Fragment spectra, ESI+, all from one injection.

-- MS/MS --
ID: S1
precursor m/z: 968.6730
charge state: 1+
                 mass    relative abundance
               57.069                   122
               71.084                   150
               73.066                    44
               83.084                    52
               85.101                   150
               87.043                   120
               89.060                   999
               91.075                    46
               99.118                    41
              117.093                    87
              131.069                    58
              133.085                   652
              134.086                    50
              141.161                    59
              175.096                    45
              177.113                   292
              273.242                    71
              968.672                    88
Assigned ions: 177.113 C8H17O4+, 133.085 C6H13O3+, 89.060 C4H9O2+, 87.043 C4H7O2+, 85.101 C6H13+, 57.069 C4H9+. Ion C46H98NO19+, likely [M+NH4]+ of C46H94O19; structure open. Estimated probability 0.82. RT 15.0 min.
Candidates for C46H94O19 [M+NH4]+, with the chance of each: CCCCCCCCCCOCCOCCOCCOCCOCCOCCOCCOCCOCCOCCOCCOCCOCCOCCOCCOCCOCCOCCO: 0.30 | other: 0.70

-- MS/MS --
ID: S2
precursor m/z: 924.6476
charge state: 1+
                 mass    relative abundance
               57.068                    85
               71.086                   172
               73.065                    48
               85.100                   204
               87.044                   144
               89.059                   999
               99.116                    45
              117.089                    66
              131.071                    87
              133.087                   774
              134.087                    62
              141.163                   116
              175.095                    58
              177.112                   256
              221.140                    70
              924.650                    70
Tentatively CCCCCCCCCCOCCOCCOCCOCCOCCOCCOCCOCCOCCOCCOCCOCCOCCOCCOCCOCCOCCO or a related isomer (C44H90O18, [M+NH4]+). Estimated probability 0.52. RT 15.0 min.
Candidates for C44H90O18 [M+NH4]+, with the chance of each: CCCCCCCCCCOCCOCCOCCOCCOCCOCCOCCOCCOCCOCCOCCOCCOCCOCCOCCOCCOCCO: 0.41 | other: 0.59

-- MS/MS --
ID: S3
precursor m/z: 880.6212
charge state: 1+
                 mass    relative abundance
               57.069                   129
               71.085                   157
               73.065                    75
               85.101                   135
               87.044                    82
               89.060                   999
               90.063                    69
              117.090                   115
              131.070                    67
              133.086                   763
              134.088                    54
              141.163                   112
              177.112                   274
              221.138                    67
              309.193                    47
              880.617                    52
Fragments: 133.086 C6H13O3+, 89.060 C4H9O2+. Ion C42H90NO17+, likely [M+NH4]+ of C42H86O17; structure open. Estimated probability 0.76. RT 15.0 min.
Candidates for C42H86O17 [M+NH4]+, with the chance of each: CCCCCCCCCCOCCOCCOCCOCCOCCOCCOCCOCCOCCOCCOCCOCCOCCOCCOCCOCCO: 0.47 | other: 0.53

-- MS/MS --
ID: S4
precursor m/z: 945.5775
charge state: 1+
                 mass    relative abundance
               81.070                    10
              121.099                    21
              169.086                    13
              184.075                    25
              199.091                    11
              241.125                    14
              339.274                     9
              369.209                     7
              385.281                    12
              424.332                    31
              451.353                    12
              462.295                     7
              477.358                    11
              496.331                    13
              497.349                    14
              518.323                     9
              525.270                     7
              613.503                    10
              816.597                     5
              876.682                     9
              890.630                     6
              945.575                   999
Low-mass fragments fit 169.086 C9H13O3+, 81.070 C6H9+. RT 15.0 min.

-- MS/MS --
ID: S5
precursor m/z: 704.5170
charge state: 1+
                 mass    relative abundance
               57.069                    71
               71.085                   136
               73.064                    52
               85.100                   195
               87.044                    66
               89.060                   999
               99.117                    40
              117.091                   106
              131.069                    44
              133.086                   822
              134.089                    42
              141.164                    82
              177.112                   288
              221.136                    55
Assigned ions: 177.112 C8H17O4+, 133.086 C6H13O3+, 89.060 C4H9O2+, 85.100 C6H13+. Tentatively CCCCCCCCCCOCCOCCOCCOCCOCCOCCOCCOCCOCCOCCOCCOCCO or a related isomer (C34H70O13, [M+NH4]+). Likely class: Organooxygen compounds. Estimated probability 0.53. RT 15.1 min.
Candidates for C34H70O13 [M+NH4]+, with the chance of each: CCCCCCCCCCOCCOCCOCCOCCOCCOCCOCCOCCOCCOCCOCCOCCO: 0.53 | other: 0.47

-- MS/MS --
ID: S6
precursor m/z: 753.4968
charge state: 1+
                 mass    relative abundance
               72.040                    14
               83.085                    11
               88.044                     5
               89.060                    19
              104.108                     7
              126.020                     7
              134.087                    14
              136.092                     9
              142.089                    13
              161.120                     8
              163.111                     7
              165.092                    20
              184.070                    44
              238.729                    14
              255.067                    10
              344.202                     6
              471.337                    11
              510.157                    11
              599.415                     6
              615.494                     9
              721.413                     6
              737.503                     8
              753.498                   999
Low-mass fragments fit 89.060 C4H9O2+, 83.085 C6H11+. Commonly read as 89.060 (polyethylene glycol unit), though other structures fit. RT 15.1 min.

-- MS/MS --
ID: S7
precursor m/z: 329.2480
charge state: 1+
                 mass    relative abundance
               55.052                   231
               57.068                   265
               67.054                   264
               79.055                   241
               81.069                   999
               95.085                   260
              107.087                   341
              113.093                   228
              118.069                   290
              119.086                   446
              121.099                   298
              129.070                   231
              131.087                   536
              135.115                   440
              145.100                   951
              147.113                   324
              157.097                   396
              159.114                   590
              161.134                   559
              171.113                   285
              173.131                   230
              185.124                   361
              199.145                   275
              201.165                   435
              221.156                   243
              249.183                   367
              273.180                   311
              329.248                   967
Fragments: 145.100 C11H13+, 119.086 C9H11+, 81.069 C6H9+. Ion formula C22H33O2+; adduct and structure open. RT 15.1 min.

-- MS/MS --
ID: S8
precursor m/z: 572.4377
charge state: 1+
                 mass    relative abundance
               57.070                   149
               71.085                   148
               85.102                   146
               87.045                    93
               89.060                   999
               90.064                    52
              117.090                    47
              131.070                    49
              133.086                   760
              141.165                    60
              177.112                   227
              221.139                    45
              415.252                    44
Fragment formulas: 177.112 C8H17O4+, 133.086 C6H13O3+, 89.060 C4H9O2+. Tentatively CCCCCCCCCCOCCOCCOCCOCCOCCOCCOCCOCCOCCO or a related isomer (C28H58O10, [M+NH4]+). Likely class: Organooxygen compounds. Estimated probability 0.52. RT 15.1 min.
Candidates for C28H58O10 [M+NH4]+, with the chance of each: CCCCCCCCCCOCCOCCOCCOCCOCCOCCOCCOCCOCCO: 0.52 | CC(C)CCCCCCCOCCOCCOCCOCCOCCOCCOCCOCCOCCO: 0.04 | other: 0.44

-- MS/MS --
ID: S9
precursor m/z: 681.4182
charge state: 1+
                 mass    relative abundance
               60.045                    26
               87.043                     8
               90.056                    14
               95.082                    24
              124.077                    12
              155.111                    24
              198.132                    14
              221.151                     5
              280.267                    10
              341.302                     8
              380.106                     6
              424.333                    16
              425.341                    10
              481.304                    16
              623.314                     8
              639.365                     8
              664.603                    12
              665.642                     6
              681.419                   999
Ion formula probably C32H66KO12+. This ion alone may not settle the call. RT 15.1 min.

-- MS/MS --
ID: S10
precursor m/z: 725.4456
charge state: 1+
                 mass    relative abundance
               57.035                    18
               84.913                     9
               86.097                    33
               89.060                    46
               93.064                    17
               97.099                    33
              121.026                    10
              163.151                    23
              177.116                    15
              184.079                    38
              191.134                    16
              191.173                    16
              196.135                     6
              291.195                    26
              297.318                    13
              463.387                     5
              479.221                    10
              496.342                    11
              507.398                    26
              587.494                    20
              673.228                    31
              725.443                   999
Low-mass fragments fit 89.060 C4H9O2+, 86.097 C5H12N+. Commonly read as 89.060 (polyethylene glycol unit), 86.097 (leucine or isoleucine immonium), though other structures fit. RT 15.1 min.

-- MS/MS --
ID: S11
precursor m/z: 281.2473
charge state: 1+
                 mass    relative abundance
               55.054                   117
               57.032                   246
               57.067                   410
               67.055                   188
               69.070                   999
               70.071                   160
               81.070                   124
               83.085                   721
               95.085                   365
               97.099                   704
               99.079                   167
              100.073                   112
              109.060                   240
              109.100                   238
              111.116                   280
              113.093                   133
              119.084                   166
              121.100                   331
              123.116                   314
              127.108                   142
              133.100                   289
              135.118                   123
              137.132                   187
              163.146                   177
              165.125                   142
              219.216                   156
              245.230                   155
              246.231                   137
Low-mass fragments fit 137.132 C10H17+, 123.116 C9H15+, 95.085 C7H11+, 69.070 C5H9+, 67.055 C5H7+. RT 15.1 min.

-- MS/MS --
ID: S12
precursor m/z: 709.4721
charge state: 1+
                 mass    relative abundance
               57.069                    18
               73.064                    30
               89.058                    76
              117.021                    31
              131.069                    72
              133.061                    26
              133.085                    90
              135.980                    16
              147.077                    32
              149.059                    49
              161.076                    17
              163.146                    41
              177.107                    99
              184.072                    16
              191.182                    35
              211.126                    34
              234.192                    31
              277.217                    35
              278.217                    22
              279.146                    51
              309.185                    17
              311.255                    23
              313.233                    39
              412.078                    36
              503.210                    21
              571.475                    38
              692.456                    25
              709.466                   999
Ion formula C34H70NaO13+; adduct and structure open. This ion alone may not settle the call. RT 15.1 min.

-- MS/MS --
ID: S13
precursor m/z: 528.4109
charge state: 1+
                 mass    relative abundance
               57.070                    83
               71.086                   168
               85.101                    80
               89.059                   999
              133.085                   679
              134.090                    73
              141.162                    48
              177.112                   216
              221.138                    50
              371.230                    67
Peaks explained: 177.112 C8H17O4+, 133.085 C6H13O3+, 89.059 C4H9O2+, 85.101 C6H13+, 71.086 C5H11+, 57.070 C4H9+. Tentatively CCCCCCCCCCOCCOCCOCCOCCOCCOCCOCCOCCO or a related isomer (C26H54O9, [M+NH4]+). Likely class: Organooxygen compounds. Estimated probability 0.70. RT 15.1 min.
Candidates for C26H54O9 [M+NH4]+, with the chance of each: CCCCCCCCCCOCCOCCOCCOCCOCCOCCOCCOCCO: 0.70 | other: 0.30

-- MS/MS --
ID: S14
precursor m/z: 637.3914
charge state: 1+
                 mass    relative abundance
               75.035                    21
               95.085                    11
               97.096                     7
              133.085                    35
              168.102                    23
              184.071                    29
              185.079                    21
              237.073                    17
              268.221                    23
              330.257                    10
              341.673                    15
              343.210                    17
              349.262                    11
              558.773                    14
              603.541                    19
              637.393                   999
Low-mass fragments fit 168.102 C9H14NO2+, 95.085 C7H11+. RT 15.1 min.

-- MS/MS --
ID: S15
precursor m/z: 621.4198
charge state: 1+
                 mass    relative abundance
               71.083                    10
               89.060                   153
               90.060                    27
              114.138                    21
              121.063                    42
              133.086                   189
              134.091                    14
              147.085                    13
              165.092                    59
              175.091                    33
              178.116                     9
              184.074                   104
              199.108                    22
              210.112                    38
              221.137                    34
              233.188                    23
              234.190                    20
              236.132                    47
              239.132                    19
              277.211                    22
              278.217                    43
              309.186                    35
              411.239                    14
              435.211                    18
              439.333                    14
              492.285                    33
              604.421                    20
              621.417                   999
Low-mass fragments fit 165.092 C10H13O2+, 133.086 C6H13O3+, 89.060 C4H9O2+. Commonly read as 133.086 (polyethylene glycol unit), 89.060 (polyethylene glycol unit), though other structures fit. RT 15.1 min.

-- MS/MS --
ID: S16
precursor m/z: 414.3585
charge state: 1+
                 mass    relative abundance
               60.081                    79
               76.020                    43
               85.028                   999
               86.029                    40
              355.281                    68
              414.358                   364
Ion formula C24H48NO4+; adduct and structure open. Likely class: Fatty Acyls. This scan alone may not settle the call. Estimated probability 0.97. RT 15.8 min.

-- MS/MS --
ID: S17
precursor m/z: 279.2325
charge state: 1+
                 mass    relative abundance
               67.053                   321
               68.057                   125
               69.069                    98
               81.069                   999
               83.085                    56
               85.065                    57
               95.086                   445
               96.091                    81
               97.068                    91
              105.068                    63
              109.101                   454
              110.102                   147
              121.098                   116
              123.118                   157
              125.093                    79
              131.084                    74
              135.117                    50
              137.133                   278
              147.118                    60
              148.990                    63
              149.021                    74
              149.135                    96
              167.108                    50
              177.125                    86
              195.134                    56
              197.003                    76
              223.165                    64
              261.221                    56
Ion formula C18H31O2+; adduct and structure open. Likely class: Fatty Acyls. This scan alone may not settle the call. Estimated probability 0.98. RT 16.0 min.

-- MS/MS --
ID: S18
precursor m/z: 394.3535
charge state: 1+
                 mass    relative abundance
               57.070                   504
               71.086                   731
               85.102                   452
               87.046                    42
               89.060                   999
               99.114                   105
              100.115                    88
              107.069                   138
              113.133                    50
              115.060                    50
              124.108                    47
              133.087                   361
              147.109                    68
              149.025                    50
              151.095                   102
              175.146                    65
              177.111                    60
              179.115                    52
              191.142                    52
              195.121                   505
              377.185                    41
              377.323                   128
Ion C21H48NO5+, likely [M+NH4]+ of C21H44O5; structure open. Likely class: Organooxygen compounds. This scan alone may not settle the call. Estimated probability 0.89. RT 16.0 min.
Candidates for C21H44O5 [M+NH4]+, with the chance of each: 2-[2-[2-(2-tridecoxyethoxy)ethoxy]ethoxy]ethanol, CCCCCCCCCCCCCOCCOCCOCCOCCO: 0.44 | other: 0.56

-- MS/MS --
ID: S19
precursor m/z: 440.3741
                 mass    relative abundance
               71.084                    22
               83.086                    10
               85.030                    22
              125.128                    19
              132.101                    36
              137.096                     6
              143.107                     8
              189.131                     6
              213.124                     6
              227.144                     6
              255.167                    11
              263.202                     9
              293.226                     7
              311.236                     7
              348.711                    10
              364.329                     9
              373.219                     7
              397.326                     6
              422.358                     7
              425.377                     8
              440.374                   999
Peaks explained: 132.101 C6H14NO2+, 83.086 C6H11+. Ion formula probably C26H50NO4+. RT 16.2 min.

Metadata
Species: Homo sapiens
Acquired on: 6545 Q-TOF LC/MS
Run details: strain: A549; material: lung cancer cell lysate
Title: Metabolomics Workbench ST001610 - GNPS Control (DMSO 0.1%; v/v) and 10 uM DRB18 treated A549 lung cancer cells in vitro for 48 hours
